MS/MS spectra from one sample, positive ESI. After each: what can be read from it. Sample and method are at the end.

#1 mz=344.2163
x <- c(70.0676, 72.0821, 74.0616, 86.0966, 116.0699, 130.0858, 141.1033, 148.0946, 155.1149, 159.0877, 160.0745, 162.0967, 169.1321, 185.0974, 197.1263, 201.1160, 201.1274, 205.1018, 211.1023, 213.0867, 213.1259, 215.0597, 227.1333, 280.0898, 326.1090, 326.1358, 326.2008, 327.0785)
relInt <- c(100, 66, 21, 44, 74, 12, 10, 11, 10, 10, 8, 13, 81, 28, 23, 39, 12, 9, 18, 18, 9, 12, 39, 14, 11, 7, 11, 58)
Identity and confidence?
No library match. No formula scored well. Low-mass fragments fit 141.1033 C7H13N2O+, 116.0699 C5H10NO2+, 86.0966 C5H12N+. Retention 287 s.

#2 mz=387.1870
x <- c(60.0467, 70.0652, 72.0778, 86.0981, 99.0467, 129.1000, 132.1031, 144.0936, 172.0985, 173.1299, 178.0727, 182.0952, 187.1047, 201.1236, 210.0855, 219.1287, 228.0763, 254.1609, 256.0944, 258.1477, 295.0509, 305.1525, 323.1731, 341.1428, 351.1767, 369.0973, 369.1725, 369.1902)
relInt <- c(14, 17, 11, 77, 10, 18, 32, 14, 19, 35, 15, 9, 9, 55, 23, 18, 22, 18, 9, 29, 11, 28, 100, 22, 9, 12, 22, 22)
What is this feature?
Likely formula C16H26N4O7 ([M+H]+, ion C16H27N4O7+). (p = 0.77). Retention 287 s.
Peaks: 70.0652: C4H8N+ | 132.1031: C6H14NO2+ | 144.0936: C11H12+• | 173.1299: C8H17N2O2+ | 178.0727: C6H12NO5+ | 201.1236: C9H17N2O3+ | 254.1609: C10H24NO6+ | 256.0944: C10H14N3O5+ | 323.1731: C15H23N4O4+ (CH2O2 + H2O lost)

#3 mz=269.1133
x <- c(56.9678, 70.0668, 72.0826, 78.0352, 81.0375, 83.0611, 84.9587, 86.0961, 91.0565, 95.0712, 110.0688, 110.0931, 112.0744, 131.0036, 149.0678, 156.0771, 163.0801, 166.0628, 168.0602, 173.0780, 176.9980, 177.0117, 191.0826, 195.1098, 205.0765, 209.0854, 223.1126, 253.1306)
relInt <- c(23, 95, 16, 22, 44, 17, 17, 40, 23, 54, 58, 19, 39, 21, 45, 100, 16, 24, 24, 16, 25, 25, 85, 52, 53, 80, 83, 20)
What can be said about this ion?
Ion formula probably C12H17N2O5+. Retention 286 s.

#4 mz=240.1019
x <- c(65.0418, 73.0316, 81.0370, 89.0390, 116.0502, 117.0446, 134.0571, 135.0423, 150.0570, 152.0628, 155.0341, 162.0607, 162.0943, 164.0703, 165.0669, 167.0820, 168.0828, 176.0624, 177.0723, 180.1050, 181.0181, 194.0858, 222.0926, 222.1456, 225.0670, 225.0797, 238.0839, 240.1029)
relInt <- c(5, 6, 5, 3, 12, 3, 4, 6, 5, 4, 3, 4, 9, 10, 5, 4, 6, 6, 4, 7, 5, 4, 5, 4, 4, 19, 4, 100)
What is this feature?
Likely formula C15H13NO2 ([M+H]+, ion C15H14NO2+). Retention 288 s.

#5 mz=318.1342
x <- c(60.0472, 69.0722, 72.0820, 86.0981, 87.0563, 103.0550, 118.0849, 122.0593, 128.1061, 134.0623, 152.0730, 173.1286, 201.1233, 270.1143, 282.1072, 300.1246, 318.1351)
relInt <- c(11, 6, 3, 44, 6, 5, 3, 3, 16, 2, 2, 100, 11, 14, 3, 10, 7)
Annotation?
Ion formula probably C17H20NO5+. The call may need more than this one scan. Much of the strong signal is not assigned to this ion. Retention 289 s.

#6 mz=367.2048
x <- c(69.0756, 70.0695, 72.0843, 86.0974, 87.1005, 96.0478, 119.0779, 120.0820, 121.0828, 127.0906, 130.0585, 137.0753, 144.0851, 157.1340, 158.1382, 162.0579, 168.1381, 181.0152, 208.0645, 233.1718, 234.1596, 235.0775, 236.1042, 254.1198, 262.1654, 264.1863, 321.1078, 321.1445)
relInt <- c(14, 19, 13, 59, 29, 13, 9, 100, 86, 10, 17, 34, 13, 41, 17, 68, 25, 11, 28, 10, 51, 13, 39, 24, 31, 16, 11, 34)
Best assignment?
[M+H]+ of C18H27N3O5; a weak lead is Phe-Leu-Ser, CC(C)CC(NC(=O)C(N)Cc1ccccc1)C(=O)NC(CO)C(=O)O or something close to it. Likely class: Polypeptides. The selected precursor is its M+1 isotope peak. (p = 0.52). Retention 288 s.

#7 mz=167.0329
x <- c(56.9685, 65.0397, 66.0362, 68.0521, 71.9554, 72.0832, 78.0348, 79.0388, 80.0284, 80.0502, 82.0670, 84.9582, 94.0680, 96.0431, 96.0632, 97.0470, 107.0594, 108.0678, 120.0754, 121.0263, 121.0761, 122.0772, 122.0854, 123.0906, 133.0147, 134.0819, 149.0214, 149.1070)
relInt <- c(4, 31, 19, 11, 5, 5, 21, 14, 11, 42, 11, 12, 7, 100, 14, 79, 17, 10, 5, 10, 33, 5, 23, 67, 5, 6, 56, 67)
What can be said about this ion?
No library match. No formula scored well. Low-mass fragments fit 79.0388 C2H7O3+, 65.0397 C5H5+. Retention 286 s.

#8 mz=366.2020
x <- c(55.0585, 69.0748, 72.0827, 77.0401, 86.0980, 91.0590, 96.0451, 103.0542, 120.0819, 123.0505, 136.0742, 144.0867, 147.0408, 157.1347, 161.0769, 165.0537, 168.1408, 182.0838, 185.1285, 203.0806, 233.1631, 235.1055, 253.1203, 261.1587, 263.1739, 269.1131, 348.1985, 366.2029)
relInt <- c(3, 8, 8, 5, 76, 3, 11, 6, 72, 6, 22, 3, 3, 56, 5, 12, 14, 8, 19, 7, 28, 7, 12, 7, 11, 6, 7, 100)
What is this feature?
Composition C18H28N3O5+; not identified further. Likely class: Polypeptides. (p = 1.00). Retention 289 s.
Peaks: 96.0451: C5H6NO+ | 103.0542: C8H7+ | 120.0819: C8H10N+ | 147.0408: C4H7N2O4+ | 157.1347: C8H17N2O+ | 165.0537: C7H7N3O2+• | 182.0838: C12H10N2+• | 185.1285: C9H17N2O2+ | 203.0806: C11H11N2O2+ | 253.1203: C12H17N2O4+ | 261.1587: C15H21N2O2+ | 269.1131: C12H17N2O5+ (C6H11N lost) | 366.2029: C18H28N3O5+ precursor

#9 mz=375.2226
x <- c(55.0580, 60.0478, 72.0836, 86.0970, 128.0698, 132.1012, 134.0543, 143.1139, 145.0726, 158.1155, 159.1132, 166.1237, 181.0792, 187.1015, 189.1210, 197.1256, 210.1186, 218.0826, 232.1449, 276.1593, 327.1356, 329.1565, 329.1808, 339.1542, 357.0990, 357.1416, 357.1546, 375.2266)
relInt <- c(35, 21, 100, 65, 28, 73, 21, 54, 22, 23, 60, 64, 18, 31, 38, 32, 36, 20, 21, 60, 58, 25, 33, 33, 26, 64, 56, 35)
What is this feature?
Ion formula probably C16H31N4O6+. Retention 287 s.

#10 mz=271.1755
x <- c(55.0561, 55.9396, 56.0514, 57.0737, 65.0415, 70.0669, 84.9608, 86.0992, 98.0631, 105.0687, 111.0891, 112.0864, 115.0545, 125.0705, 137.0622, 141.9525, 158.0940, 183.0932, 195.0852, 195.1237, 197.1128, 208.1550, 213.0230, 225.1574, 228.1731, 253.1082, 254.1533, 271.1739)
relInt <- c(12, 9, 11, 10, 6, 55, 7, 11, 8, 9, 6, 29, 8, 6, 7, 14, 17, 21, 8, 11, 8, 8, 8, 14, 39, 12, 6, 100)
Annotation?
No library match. No formula scored well. Retention 288 s.

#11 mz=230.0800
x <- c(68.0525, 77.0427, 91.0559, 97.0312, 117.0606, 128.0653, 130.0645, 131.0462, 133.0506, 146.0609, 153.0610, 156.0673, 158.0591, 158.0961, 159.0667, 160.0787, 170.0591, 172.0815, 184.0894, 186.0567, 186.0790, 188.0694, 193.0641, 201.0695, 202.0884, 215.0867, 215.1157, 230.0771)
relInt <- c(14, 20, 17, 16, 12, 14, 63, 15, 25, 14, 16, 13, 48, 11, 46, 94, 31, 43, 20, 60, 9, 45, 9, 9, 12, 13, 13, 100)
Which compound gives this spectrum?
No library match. No formula scored well. Neutral losses: C2H2O to 188.0694, C2H4O2 to 170.0591. Retention 287 s.

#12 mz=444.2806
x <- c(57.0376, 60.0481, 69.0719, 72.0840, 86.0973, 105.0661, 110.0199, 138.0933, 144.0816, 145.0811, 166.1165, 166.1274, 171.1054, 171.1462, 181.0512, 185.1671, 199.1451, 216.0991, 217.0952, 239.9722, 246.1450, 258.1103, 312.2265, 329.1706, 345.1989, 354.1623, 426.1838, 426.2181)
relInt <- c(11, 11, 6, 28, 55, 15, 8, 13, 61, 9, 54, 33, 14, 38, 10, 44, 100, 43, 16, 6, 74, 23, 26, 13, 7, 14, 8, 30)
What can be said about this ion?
Ion formula probably C20H38N5O6+. (p = 0.59). Retention 287 s.
Peaks: 86.0973: C5H12N+ | 105.0661: C3H9N2O2+ | 144.0816: C10H10N+ | 171.1054: C12H13N+• | 199.1451: C10H19N2O2+ | 216.0991: C8H14N3O4+ | 246.1450: C10H20N3O4+ | 312.2265: C11H30N5O5+ | 329.1706: C15H25N2O6+
Structure candidates for C20H37N5O6 [M+H]+, most likely first: CCC(C)C(NC(=O)C(NC(=O)C(N)C(C)C)C(C)C)C(=O)NC(CC(N)=O)C(=O)O: 0.20 | CC(C)CC(NC(=O)C(N)C(C)C)C(=O)NC(C(=O)NC(CC(N)=O)C(=O)O)C(C)C: 0.03 | none of these: 0.77

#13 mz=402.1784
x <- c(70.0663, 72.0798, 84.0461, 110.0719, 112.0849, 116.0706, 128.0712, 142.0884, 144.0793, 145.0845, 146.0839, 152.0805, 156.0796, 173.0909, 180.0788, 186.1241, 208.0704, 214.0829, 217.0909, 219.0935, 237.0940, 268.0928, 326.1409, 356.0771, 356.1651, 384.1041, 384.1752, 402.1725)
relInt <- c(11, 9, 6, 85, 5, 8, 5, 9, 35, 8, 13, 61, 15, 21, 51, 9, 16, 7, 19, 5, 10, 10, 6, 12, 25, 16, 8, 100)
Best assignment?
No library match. No formula scored well. Low-mass fragments fit 116.0706 C5H10NO2+, 70.0663 C4H8N+. Retention 289 s.

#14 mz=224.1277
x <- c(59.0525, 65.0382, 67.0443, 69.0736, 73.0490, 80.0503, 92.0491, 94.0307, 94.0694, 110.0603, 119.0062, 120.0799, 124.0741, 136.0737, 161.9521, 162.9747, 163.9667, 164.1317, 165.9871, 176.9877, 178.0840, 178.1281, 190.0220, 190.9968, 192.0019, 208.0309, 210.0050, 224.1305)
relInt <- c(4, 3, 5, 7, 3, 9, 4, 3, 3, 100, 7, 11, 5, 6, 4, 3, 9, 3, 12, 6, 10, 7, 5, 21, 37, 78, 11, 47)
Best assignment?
Ion formula probably C12H18NO3+. Retention 289 s.

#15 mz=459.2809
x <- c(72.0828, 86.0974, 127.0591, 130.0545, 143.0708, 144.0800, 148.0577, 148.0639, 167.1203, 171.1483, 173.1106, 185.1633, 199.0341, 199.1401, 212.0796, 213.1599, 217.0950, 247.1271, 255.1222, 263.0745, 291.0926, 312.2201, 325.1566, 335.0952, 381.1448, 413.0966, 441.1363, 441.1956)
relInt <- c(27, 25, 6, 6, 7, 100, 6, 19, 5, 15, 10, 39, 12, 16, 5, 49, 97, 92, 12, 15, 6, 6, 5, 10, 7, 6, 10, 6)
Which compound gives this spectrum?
Ion formula probably C21H39N4O7+. (p = 0.51). Retention 286 s.
Peaks: 86.0974: C5H12N+ | 143.0708: C7H11O3+ | 144.0800: C10H10N+ | 148.0639: C8H8N2O+• | 199.0341: C7H7N2O5+ | 213.1599: C11H21N2O2+ | 263.0745: C8H13N3O7+• | 291.0926: C9H15N4O7+

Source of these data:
Source given for the study: vinegar
Mass spectrometer: Agilent 5977B,  TripleTOF5600
Run details: material: commercial vinegar
Study: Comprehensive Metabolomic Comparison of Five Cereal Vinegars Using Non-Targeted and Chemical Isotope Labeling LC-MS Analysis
Tags: GC-MS, LC-MS
